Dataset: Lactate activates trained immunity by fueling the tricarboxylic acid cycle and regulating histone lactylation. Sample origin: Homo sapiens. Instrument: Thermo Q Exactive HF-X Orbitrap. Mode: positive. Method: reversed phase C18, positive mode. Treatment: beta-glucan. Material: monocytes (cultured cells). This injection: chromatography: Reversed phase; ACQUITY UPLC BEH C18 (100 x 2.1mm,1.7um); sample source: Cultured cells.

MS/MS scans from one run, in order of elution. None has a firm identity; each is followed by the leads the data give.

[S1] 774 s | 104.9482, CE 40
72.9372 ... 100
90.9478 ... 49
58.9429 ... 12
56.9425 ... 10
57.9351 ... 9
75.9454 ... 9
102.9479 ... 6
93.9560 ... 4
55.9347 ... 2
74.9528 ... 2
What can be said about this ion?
Reads as inorganic or metal-containing ion. The spectrum may be mixed.

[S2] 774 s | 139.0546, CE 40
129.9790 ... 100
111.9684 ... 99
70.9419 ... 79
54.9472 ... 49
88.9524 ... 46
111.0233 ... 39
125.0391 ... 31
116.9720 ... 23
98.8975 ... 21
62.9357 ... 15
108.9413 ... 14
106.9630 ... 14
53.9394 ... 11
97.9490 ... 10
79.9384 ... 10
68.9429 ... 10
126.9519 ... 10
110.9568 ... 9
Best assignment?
Mass differences fit C2H4 to 111.0233.

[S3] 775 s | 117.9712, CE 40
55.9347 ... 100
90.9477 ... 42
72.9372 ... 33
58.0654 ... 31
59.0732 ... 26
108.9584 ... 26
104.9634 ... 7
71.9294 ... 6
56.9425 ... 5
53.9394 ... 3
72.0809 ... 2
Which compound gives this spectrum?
Reads as inorganic or metal-containing ion. The spectrum may be mixed.
